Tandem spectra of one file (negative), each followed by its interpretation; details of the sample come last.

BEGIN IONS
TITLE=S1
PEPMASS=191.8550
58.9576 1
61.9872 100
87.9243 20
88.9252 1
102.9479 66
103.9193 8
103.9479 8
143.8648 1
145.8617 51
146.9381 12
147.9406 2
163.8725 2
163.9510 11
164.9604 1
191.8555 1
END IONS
Reads as inorganic or metal-containing ion. (p = 0.80) The spectrum may be mixed. Eluted at 187 s. Energy setting: 30.

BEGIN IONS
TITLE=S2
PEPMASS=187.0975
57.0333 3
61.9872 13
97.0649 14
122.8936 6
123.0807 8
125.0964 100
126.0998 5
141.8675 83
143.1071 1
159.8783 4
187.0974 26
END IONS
Reads as inorganic or metal-containing ion. A better scan would help confirm this. (p = 0.78) The spectrum may be mixed. Eluted at 188 s. Energy setting: 30.

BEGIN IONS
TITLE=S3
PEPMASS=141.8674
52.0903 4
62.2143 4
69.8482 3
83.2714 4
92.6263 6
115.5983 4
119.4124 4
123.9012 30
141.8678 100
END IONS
Reads as inorganic or metal-containing ion. A better scan would help confirm this. (p = 0.78). Eluted at 189 s. Energy setting: 30.

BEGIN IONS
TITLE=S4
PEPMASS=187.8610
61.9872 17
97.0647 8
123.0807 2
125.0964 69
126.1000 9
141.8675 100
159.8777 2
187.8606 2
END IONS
Reads as inorganic or metal-containing ion. A better scan would help confirm this. (p = 0.78) The spectrum may be mixed. Eluted at 189 s. Energy setting: 30.

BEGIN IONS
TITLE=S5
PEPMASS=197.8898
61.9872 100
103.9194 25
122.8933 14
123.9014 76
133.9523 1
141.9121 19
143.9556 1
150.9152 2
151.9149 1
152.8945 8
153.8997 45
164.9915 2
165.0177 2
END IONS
Reads as inorganic or metal-containing ion. (p = 0.80). Eluted at 191 s. Energy setting: 30.

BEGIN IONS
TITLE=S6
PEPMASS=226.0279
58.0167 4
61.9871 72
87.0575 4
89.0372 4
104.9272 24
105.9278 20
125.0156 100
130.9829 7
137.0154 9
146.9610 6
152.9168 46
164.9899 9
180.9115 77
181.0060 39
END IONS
Reads as inorganic or metal-containing ion. (p = 0.80). Eluted at 191 s. Energy setting: 30.

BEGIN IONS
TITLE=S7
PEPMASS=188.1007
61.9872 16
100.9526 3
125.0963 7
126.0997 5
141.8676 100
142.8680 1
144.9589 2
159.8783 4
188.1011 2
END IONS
Tentative composition C9H15O4-. The selected precursor is its M+1 isotope peak. The spectrum may be mixed. Eluted at 191 s. Energy setting: 30.

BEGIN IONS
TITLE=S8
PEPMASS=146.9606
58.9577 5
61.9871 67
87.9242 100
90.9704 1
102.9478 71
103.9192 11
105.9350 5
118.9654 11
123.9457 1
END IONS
Reads as inorganic or metal-containing ion. (p = 0.80) The spectrum may be mixed. Eluted at 193 s. Energy setting: 30.

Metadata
Sample origin: Homo sapiens
Acquired on: Thermo Q Exactive Orbitrap
Method: negative mode, reversed phase
Material: cultured cells
Time: 24 h
Strain: T24 bladder cancer cell line
Sample: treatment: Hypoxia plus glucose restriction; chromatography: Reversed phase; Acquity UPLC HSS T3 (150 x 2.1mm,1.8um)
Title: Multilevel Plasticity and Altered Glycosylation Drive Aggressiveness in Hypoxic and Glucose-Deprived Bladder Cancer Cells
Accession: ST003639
